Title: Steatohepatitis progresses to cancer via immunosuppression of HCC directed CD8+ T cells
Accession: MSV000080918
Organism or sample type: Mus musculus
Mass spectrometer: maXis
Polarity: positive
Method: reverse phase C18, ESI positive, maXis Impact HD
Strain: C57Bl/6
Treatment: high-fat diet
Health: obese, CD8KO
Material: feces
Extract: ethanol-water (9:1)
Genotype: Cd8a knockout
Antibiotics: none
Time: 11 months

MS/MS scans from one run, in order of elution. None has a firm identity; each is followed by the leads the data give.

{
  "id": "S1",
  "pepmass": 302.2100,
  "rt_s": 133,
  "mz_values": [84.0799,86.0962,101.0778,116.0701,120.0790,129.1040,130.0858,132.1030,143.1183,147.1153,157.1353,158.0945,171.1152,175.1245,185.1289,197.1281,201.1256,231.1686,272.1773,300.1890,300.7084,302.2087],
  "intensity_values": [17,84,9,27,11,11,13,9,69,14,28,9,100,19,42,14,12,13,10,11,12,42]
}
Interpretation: Tentative composition C14H28N3O4+. A better scan would help confirm this.
Annotated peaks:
302.2087: precursor
201.1256: C9H17N2O3+
197.1281: C10H17N2O2+
185.1289: C9H17N2O2+
175.1245: C11H15N2+
171.1152: C8H15N2O2+
157.1353: C8H17N2O+
143.1183: C7H15N2O+
132.1030: C6H14NO2+
130.0858: C6H12NO2+
129.1040: C6H13N2O+
116.0701: C5H10NO2+
86.0962: C5H12N+
84.0799: C5H10N+
Structure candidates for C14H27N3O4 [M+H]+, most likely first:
Gly-Leu-Ile, CCC(C)C(NC(=O)C(CC(C)C)NC(=O)CN)C(=O)O: 0.10
Gly-Ile-Ile, CCC(C)C(NC(=O)C(NC(=O)CN)C(C)CC)C(=O)O: 0.07
Gly-Ile-Leu, CCC(C)C(NC(=O)CN)C(=O)NC(CC(C)C)C(=O)O: 0.06
Gly-Leu-Leu, CC(C)CC(NC(=O)C(CC(C)C)NC(=O)CN)C(=O)O: 0.05
Ala-Val-Leu, CC(C)CC(NC(=O)C(NC(=O)C(C)N)C(C)C)C(=O)O: 0.04
none of these: 0.68

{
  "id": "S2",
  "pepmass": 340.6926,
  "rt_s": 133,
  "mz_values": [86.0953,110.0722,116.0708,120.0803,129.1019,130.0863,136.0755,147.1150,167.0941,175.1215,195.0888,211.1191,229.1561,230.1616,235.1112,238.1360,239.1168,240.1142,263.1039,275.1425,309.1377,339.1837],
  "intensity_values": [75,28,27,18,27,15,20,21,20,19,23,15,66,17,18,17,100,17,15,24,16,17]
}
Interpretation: Fragments with one fitting formula: 116.0708 C5H10NO2+.

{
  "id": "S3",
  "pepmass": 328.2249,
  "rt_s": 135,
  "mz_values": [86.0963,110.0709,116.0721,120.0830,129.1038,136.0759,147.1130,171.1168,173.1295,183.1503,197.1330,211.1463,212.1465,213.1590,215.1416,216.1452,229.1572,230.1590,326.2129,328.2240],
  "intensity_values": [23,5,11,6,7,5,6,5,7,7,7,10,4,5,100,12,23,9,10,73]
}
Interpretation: [M+H]+ of C16H29N3O4; a weak lead is Ile-Pro-Val, CCC(C)C(N)C(=O)N1CCCC1C(=O)NC(C(=O)O)C(C)C or something close to it.
Annotated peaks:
328.2240: precursor
229.1572: C11H21N2O3+
215.1416: C10H19N2O3+
213.1590: C11H21N2O2+
212.1465: C15H18N+
211.1463: C11H19N2O2+
197.1330: C15H17+
183.1503: C10H19N2O+
173.1295: C8H17N2O2+
171.1168: C13H15+
147.1130: C6H15N2O2+
136.0759: C8H10NO+
129.1038: C6H13N2O+
116.0721: C5H10NO2+
110.0709: C5H8N3+
86.0963: C5H12N+
Structure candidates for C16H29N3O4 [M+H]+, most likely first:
CCC(C)C(NC(=O)C1CCCN1C(=O)C(N)C(C)C)C(=O)O: 0.24
Diprotin B, CC(C)CC(NC(=O)C1CCCN1C(=O)C(N)C(C)C)C(=O)O: 0.17
Ile-Pro-Val, CCC(C)C(N)C(=O)N1CCCC1C(=O)NC(C(=O)O)C(C)C: 0.07
none of these: 0.52

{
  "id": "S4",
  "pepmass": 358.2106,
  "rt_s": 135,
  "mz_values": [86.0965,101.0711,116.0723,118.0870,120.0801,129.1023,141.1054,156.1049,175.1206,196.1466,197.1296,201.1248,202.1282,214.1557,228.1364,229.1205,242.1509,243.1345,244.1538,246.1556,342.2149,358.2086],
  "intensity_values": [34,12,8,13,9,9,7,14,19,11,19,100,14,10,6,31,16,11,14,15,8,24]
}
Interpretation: Fragments with one fitting formula: 118.0870 C5H12NO2+, 116.0723 C5H10NO2+, 101.0711 C4H9N2O+, 86.0965 C5H12N+. Commonly read as 86.0965 (leucine or isoleucine immonium), though other structures fit.

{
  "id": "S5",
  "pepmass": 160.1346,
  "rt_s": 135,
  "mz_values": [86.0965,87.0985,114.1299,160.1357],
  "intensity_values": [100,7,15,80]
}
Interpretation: Ion formula C8H18NO2+; adduct and structure open. A better scan would help confirm this.
Annotated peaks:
160.1357: precursor
86.0965: C5H12N+

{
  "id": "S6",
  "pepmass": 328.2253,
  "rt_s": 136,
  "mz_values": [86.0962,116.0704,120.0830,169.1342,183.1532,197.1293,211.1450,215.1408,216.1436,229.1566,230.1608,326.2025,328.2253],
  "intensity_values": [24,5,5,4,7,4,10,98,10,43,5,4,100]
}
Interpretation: [M+H]+ of C16H29N3O4; a weak lead is Ile-Pro-Val, CCC(C)C(N)C(=O)N1CCCC1C(=O)NC(C(=O)O)C(C)C or something close to it.
Annotated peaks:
328.2253: precursor
229.1566: C11H21N2O3+
215.1408: C10H19N2O3+
211.1450: C11H19N2O2+
197.1293: C10H17N2O2+
169.1342: C9H17N2O+
116.0704: C5H10NO2+
86.0962: C5H12N+
Structure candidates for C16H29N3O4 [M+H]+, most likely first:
CCC(C)C(NC(=O)C1CCCN1C(=O)C(N)C(C)C)C(=O)O: 0.24
Diprotin B, CC(C)CC(NC(=O)C1CCCN1C(=O)C(N)C(C)C)C(=O)O: 0.17
Ile-Pro-Val, CCC(C)C(N)C(=O)N1CCCC1C(=O)NC(C(=O)O)C(C)C: 0.07
none of these: 0.52

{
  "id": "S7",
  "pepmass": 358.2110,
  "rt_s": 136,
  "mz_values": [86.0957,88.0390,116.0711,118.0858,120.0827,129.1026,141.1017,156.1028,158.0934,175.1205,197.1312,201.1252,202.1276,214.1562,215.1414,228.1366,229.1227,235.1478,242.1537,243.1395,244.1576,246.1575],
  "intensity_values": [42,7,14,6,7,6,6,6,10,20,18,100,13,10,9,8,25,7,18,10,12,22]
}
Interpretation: Fragments with one fitting formula: 118.0858 C5H12NO2+, 116.0711 C5H10NO2+, 88.0390 C3H6NO2+, 86.0957 C5H12N+. Commonly read as 86.0957 (leucine or isoleucine immonium), though other structures fit.

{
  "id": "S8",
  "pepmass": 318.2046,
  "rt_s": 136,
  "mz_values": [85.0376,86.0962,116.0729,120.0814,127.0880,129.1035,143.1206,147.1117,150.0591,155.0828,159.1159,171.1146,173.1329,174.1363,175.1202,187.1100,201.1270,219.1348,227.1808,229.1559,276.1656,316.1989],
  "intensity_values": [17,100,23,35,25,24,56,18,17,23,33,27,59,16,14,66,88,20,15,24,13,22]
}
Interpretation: Likely formula C14H27N3O5 ([M+H]+, ion C14H28N3O5+). A better scan would help confirm this.
Annotated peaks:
229.1559: C11H21N2O3+
219.1348: C9H19N2O4+
187.1100: C8H15N2O3+
173.1329: C13H17+
171.1146: C8H15N2O2+
155.0828: C7H11N2O2+
129.1035: C6H13N2O+
127.0880: C6H11N2O+
120.0814: C8H10N+
86.0962: C5H12N+

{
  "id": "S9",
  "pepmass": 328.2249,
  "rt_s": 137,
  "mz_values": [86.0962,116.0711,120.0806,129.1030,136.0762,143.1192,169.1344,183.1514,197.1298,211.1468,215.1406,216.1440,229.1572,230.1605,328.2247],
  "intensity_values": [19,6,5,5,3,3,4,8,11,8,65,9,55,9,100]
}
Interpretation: [M+H]+ of C16H29N3O4; a weak lead is Ile-Pro-Val, CCC(C)C(N)C(=O)N1CCCC1C(=O)NC(C(=O)O)C(C)C or something close to it.
Annotated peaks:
328.2247: precursor
229.1572: C11H21N2O3+
215.1406: C10H19N2O3+
211.1468: C11H19N2O2+
197.1298: C10H17N2O2+
183.1514: C10H19N2O+
169.1344: C9H17N2O+
143.1192: C7H15N2O+
136.0762: C8H10NO+
129.1030: C6H13N2O+
120.0806: C8H10N+
116.0711: C5H10NO2+
86.0962: C5H12N+
Structure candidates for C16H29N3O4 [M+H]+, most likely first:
CCC(C)C(NC(=O)C1CCCN1C(=O)C(N)C(C)C)C(=O)O: 0.24
Diprotin B, CC(C)CC(NC(=O)C1CCCN1C(=O)C(N)C(C)C)C(=O)O: 0.17
Ile-Pro-Val, CCC(C)C(N)C(=O)N1CCCC1C(=O)NC(C(=O)O)C(C)C: 0.07
none of these: 0.52

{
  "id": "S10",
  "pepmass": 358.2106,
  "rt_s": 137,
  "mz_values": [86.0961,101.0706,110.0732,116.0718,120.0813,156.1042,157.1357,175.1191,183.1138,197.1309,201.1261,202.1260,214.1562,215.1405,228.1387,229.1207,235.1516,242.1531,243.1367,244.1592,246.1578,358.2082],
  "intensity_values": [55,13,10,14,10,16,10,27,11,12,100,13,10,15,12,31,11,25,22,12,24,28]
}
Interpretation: Fragments with one fitting formula: 157.1357 C8H17N2O+, 156.1042 C8H14NO2+, 116.0718 C5H10NO2+, 101.0706 C4H9N2O+, 86.0961 C5H12N+. Commonly read as 86.0961 (leucine or isoleucine immonium), though other structures fit.

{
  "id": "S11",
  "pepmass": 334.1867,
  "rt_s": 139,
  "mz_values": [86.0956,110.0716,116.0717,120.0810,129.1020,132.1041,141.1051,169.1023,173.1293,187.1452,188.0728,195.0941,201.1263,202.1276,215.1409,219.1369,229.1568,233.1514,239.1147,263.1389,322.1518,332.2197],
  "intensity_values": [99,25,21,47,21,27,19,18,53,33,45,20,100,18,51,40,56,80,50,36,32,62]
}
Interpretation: Fragments with one fitting formula: 169.1023 C13H13+, 132.1041 C6H14NO2+, 116.0717 C5H10NO2+, 86.0956 C5H12N+. Commonly read as 86.0956 (leucine or isoleucine immonium), though other structures fit.

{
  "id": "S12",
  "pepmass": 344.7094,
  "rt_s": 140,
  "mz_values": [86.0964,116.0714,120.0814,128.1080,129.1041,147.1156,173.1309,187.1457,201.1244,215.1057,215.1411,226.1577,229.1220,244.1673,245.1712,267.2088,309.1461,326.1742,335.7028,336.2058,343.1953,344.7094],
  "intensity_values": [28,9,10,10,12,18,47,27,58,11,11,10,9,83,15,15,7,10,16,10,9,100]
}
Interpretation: Fragments with one fitting formula: 129.1041 C6H13N2O+, 120.0814 C8H10N+, 116.0714 C5H10NO2+, 86.0964 C5H12N+. Commonly read as 86.0964 (leucine or isoleucine immonium), though other structures fit.

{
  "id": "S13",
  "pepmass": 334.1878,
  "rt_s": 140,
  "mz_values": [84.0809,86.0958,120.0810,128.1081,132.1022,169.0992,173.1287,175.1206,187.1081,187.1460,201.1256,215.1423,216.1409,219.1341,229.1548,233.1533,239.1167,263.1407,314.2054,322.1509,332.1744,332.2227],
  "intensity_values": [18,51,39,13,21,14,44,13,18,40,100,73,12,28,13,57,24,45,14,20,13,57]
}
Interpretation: Fragments with one fitting formula: 86.0958 C5H12N+, 84.0809 C5H10N+. Commonly read as 86.0958 (leucine or isoleucine immonium), 84.0809 (lysine or pipecolate immonium), though other structures fit.

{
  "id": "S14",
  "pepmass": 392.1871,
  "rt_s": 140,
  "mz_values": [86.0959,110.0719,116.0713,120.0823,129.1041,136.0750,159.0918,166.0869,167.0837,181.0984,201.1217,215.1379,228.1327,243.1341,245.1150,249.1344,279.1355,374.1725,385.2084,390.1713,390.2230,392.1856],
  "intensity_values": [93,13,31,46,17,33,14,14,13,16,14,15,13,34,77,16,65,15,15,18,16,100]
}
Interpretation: Fragments with one fitting formula: 129.1041 C6H13N2O+, 120.0823 C8H10N+, 116.0713 C5H10NO2+, 86.0959 C5H12N+. Commonly read as 120.0823 (phenylalanine immonium), 86.0959 (leucine or isoleucine immonium), though other structures fit.

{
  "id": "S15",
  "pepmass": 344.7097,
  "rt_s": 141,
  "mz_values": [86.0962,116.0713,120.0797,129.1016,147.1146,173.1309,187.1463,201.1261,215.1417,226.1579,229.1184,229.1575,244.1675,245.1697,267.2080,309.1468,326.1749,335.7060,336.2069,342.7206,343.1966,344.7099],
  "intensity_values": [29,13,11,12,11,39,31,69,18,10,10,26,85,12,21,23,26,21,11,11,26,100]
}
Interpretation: Fragments with one fitting formula: 116.0713 C5H10NO2+, 86.0962 C5H12N+. Commonly read as 86.0962 (leucine or isoleucine immonium), though other structures fit.
